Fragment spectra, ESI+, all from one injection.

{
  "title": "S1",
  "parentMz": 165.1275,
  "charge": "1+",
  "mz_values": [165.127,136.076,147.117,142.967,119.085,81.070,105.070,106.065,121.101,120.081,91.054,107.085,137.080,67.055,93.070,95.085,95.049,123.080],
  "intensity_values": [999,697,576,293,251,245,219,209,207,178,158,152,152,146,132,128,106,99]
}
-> Mass differences fit H2O to 147.117, C3H6 to 123.080, C2H6O to 119.085. Small ions: 147.117 C11H15+, 121.101 C9H13+, 120.081 C8H10N+, 119.085 C9H11+, 107.085 C8H11+, 106.065 C7H8N+, 105.070 C8H9+, 95.085 C7H11+, 93.070 C7H9+, 91.054 C7H7+, 81.070 C6H9+, 67.055 C5H7+. Possible markers: 120.081 (phenylalanine immonium), 91.054 (benzyl or tropylium). No formula scored well. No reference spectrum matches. RT 3.1 min.

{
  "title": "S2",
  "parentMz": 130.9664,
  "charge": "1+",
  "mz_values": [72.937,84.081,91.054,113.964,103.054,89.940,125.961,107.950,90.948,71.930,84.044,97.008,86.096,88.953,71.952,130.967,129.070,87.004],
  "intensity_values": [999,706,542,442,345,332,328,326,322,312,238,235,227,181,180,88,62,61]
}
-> Reads as inorganic or metal-containing ion. Confidence 0.80. RT 3.1 min.

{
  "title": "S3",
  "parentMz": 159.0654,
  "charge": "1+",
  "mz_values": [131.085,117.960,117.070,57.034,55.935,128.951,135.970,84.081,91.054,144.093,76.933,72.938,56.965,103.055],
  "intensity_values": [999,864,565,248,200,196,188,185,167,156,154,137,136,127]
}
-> Small ions: 91.054 C7H7+, 57.034 C3H5O+. Possible markers: 91.054 (benzyl or tropylium). No formula scored well. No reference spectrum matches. RT 3.2 min.

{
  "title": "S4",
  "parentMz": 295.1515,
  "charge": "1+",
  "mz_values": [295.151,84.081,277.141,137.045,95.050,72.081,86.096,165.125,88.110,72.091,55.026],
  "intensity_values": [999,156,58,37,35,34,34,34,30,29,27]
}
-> Mass differences fit H2O to 277.141. Small ions: 86.096 C5H12N+, 84.081 C5H10N+, 72.081 C4H10N+. Possible markers: 86.096 (leucine or isoleucine immonium), 84.081 (lysine or pipecolate immonium). No formula scored well. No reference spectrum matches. RT 3.0 min.

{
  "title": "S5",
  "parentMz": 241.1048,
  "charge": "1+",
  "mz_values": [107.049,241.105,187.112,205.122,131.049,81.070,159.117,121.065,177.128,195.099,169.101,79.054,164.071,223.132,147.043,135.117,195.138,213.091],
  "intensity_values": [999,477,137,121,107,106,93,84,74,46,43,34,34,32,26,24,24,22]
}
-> Tentative composition C10H18NaO5+. Another ion of the same compound would help confirm this. Confidence 0.67. RT 3.0 min.
Fragment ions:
- 241.105: precursor
- 195.099: C9H16NaO3+ (CH2O2 lost)
- 131.049: C9H7O+
- 121.065: C8H9O+
- 107.049: C7H7O+
- 81.070: C6H9+

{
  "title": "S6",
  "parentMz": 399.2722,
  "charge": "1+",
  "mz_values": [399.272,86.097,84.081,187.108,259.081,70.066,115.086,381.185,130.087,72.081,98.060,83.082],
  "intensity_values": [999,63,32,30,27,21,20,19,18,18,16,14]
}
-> Small ions: 130.087 C6H12NO2+, 115.086 C5H11N2O+, 98.060 C5H8NO+, 86.097 C5H12N+, 84.081 C5H10N+, 72.081 C4H10N+, 70.066 C4H8N+. Possible markers: 86.097 (leucine or isoleucine immonium), 84.081 (lysine or pipecolate immonium), 70.066 (proline immonium). No formula scored well. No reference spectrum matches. RT 3.0 min.

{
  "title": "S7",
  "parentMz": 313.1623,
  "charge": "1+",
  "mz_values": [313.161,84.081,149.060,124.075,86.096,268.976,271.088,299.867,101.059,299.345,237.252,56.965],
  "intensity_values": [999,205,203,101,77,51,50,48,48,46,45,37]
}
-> Small ions: 86.096 C5H12N+, 84.081 C5H10N+. Possible markers: 86.096 (leucine or isoleucine immonium), 84.081 (lysine or pipecolate immonium). No formula scored well. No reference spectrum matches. RT 3.2 min.

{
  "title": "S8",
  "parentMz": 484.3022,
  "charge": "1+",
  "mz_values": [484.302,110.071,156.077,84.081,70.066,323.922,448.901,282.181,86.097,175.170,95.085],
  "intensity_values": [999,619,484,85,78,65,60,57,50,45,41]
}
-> Tentative composition C24H42N3O7+. Confidence 0.62. RT 3.2 min.
Fragment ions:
- 484.302: precursor
- 282.181: C14H24N3O3+
- 156.077: C6H10N3O2+
- 110.071: C5H8N3+
- 95.085: C7H11+
- 86.097: C5H12N+
- 84.081: C5H10N+
- 70.066: C4H8N+

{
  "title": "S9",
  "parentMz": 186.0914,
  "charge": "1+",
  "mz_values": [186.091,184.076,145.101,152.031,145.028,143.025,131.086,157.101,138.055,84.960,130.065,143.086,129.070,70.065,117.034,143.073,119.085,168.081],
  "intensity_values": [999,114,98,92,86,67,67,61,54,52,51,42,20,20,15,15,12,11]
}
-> Mass differences fit HNCO to 143.086. Small ions: 143.086 C11H11+, 131.086 C10H11+, 130.065 C9H8N+, 129.070 C10H9+, 119.085 C9H11+. Possible markers: 130.065 (indole methylene). No formula scored well. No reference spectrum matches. RT 3.0 min.

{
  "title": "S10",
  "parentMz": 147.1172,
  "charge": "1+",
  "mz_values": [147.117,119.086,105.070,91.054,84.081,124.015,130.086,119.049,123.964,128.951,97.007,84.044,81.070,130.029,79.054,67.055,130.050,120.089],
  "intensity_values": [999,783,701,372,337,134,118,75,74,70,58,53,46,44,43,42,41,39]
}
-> Mass differences fit C2H4 to 119.086, C3H6 to 105.070, C4H8 to 91.054. Small ions: 119.086 C9H11+, 105.070 C8H9+, 91.054 C7H7+, 81.070 C6H9+, 79.054 C6H7+, 67.055 C5H7+. Possible markers: 91.054 (benzyl or tropylium). No formula scored well. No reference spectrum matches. RT 3.1 min.

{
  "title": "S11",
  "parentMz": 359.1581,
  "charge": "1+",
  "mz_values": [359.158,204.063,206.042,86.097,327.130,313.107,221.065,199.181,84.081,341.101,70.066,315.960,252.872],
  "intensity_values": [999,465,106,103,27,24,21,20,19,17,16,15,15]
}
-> C17H24N2NaO5+; most likely C17H24N2O5 as [M+Na]+. No structure assigned. A better scan would help confirm this. Confidence 0.72. RT 3.2 min.
Fragment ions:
- 359.158: precursor
- 327.130: C16H20N2NaO4+ (CH4O lost)
- 206.042: C8H9NNaO4+
- 204.063: C9H11NNaO3+
- 86.097: C5H12N+
- 84.081: C5H10N+

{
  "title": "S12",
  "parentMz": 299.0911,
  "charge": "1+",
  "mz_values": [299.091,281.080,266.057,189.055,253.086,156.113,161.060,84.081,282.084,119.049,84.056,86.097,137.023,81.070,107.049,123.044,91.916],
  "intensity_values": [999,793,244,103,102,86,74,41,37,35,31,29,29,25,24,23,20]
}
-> C17H15O5+; most likely C17H14O5 as [M+H]+. No structure assigned. Confidence 0.90. RT 3.2 min.
Fragment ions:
- 299.091: precursor
- 281.080: C17H13O4+ (H2O lost)
- 266.057: C16H10O4+•
- 253.086: C16H13O3+ (CH2O2 lost)
- 189.055: C11H9O3+
- 161.060: C10H9O2+
- 119.049: C8H7O+

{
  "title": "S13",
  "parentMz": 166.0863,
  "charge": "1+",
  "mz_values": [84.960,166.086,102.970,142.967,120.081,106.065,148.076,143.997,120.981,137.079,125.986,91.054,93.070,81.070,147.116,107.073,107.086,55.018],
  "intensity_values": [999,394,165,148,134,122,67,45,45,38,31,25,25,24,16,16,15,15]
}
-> The ion is C9H12NO2+. Much of the strong signal is not assigned to this ion. RT 3.1 min.

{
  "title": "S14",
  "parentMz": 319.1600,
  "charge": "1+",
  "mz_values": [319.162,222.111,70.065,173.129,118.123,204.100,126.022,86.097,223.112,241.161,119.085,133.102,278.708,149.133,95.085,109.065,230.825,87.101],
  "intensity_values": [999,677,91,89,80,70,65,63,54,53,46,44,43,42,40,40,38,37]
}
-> Small ions: 119.085 C9H11+, 118.123 C6H16NO+, 109.065 C7H9O+, 95.085 C7H11+, 86.097 C5H12N+, 70.065 C4H8N+. No formula scored well. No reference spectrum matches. RT 3.1 min.

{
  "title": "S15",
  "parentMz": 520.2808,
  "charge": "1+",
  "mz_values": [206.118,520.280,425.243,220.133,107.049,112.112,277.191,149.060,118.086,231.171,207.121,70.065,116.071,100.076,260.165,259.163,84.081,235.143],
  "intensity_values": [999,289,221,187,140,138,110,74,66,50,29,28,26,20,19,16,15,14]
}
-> Tentative composition C30H38N3O5+. A better scan would help confirm this. Confidence 0.82. RT 3.1 min.
Fragment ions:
- 520.280: precursor
- 425.243: C25H33N2O4+ (C5H5NO lost)
- 277.191: C16H25N2O2+
- 231.171: C11H23N2O3+
- 220.133: C13H18NO2+
- 206.118: C12H16NO2+
- 149.060: C9H9O2+
- 118.086: C5H12NO2+
- 112.112: C7H14N+
- 107.049: C7H7O+

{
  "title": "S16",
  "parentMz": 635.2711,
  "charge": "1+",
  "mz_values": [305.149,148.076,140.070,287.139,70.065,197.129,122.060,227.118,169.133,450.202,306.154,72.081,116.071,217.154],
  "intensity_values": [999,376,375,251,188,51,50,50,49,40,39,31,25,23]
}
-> Small ions: 122.060 C7H8NO+, 70.065 C4H8N+. Possible markers: 70.065 (proline immonium). No formula scored well. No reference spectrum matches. RT 3.1 min.

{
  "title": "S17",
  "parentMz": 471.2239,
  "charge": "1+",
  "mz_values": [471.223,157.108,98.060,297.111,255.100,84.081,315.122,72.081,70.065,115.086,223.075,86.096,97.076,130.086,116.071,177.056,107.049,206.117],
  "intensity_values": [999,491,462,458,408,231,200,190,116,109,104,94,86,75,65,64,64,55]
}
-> Small ions: 157.108 C6H13N4O+, 130.086 C6H12NO2+, 116.071 C5H10NO2+, 115.086 C5H11N2O+, 98.060 C5H8NO+, 97.076 C5H9N2+, 86.096 C5H12N+, 84.081 C5H10N+, 72.081 C4H10N+, 70.065 C4H8N+. Possible markers: 86.096 (leucine or isoleucine immonium), 84.081 (lysine or pipecolate immonium), 70.065 (proline immonium). Ranked ion formulas (unconfirmed): C24H31N4O6+, score 0.19. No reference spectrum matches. RT 3.0 min.

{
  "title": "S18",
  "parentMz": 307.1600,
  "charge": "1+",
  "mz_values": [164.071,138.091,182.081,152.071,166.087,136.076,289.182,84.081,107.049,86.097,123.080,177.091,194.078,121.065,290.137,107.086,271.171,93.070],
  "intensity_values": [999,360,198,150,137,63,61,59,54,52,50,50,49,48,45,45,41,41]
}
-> Small ions: 138.091 C8H12NO+, 136.076 C8H10NO+, 107.049 C7H7O+, 86.097 C5H12N+, 84.081 C5H10N+. Ranked ion formulas (unconfirmed): C11H23N4O6+, score 0.36. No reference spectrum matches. RT 3.1 min.

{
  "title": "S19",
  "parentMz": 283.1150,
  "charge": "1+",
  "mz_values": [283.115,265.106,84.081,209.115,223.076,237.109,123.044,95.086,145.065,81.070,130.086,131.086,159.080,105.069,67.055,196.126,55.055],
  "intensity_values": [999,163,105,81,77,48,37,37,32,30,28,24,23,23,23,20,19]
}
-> Mass differences fit CH2O2 to 237.109, C2H2O3 to 209.115. Small ions: 131.086 C10H11+, 130.086 C6H12NO2+, 105.069 C8H9+, 95.086 C7H11+, 84.081 C5H10N+, 81.070 C6H9+, 67.055 C5H7+, 55.055 C4H7+. Possible markers: 84.081 (lysine or pipecolate immonium). No formula scored well. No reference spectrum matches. RT 3.1 min.

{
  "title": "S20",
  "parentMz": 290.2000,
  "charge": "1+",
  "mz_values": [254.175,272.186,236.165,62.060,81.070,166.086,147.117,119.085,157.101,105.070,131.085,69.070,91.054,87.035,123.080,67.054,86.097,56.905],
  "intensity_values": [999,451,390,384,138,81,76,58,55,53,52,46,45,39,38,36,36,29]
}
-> Small ions: 81.070 C6H9+, 62.060 C2H8NO+. No formula scored well. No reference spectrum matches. RT 3.0 min.

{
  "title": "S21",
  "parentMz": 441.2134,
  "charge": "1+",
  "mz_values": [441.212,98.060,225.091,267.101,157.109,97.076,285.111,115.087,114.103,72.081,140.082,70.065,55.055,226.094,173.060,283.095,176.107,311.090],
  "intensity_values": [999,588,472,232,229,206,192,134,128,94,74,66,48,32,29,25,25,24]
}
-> C23H29N4O5+; most likely C23H28N4O5 as [M+H]+. No structure assigned. Confidence 0.77. RT 3.1 min.
Candidates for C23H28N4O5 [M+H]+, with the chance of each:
- N=C(N)NCCCCNC(=O)C1c2cc(CCC(=O)O)ccc2OC1c1ccc(O)cc1 (in silico) (0.13)
- N=C(N)NCCCCNC(=O)C1C(c2ccc(O)cc2)C(C(=O)O)C1c1ccc(O)cc1 (in silico) (0.03)
- other (0.84)
Fragment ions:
- 441.212: precursor
- 285.111: C17H17O4+
- 267.101: C17H15O3+
- 225.091: C15H13O2+
- 176.107: C11H14NO+
- 173.060: C11H9O2+
- 157.109: C6H13N4O+
- 140.082: C6H10N3O+
- 115.087: C5H11N2O+
- 114.103: C5H12N3+
- 98.060: C5H8NO+
- 97.076: C5H9N2+
- 72.081: C4H10N+
- 70.065: C4H8N+
- 55.055: C4H7+

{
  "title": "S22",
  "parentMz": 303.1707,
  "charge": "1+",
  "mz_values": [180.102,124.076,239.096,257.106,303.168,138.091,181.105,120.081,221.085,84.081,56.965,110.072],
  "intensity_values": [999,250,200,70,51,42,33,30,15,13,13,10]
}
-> Tentative composition C17H23N2O3+. Confidence 0.53. RT 3.1 min.
Fragment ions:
- 303.168: precursor
- 180.102: C10H14NO2+
- 138.091: C8H12NO+
- 124.076: C7H10NO+

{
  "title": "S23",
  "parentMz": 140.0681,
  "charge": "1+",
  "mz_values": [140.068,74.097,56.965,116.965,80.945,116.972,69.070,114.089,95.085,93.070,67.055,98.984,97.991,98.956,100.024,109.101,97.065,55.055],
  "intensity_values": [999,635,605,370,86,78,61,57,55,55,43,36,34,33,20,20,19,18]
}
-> Tentative composition C5H11NNaO2+. The call may need more than this one scan. Much of the strong signal is not assigned to this ion. RT 3.1 min.

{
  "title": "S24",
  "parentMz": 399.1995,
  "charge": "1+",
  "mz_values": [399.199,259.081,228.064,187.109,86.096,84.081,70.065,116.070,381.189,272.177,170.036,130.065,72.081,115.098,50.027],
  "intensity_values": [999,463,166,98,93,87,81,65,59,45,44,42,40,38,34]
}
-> Mass differences fit H2O to 381.189. Small ions: 130.065 C9H8N+, 116.070 C5H10NO2+, 86.096 C5H12N+, 84.081 C5H10N+, 72.081 C4H10N+, 70.065 C4H8N+. Possible markers: 86.096 (leucine or isoleucine immonium), 84.081 (lysine or pipecolate immonium), 70.065 (proline immonium). No formula scored well. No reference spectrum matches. RT 3.0 min.

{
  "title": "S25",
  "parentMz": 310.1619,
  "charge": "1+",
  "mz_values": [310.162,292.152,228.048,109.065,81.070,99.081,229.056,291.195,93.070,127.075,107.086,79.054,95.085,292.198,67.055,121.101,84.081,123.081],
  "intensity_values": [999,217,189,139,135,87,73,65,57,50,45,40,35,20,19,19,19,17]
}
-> C14H25NNaO5+; most likely C14H25NO5 as [M+Na]+. No structure assigned. Another ion of the same compound would help confirm this. Confidence 0.86. RT 3.1 min.
Fragment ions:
- 310.162: precursor
- 292.152: C14H23NNaO4+ (H2O lost)
- 127.075: C7H11O2+
- 123.081: C8H11O+
- 121.101: C9H13+
- 109.065: C7H9O+
- 107.086: C8H11+
- 99.081: C6H11O+
- 95.085: C7H11+
- 93.070: C7H9+
- 84.081: C5H10N+
- 81.070: C6H9+
- 79.054: C6H7+
- 67.055: C5H7+

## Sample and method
Species: Mus musculus
Acquired on: Q Exactive
Study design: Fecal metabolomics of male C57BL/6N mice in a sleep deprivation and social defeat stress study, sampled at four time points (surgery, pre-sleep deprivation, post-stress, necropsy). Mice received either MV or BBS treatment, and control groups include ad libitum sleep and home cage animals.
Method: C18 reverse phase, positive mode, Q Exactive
Time: pre sleep deprivation
Sleep: ad libitum
Treatment: MV
Material: stool
Extract: methanol-water (1:1)
Latitude and longitude as deposited: 42.06 N, 87.67 W
Strain: C57BL/6N
Dataset: ONR Primary - Stool
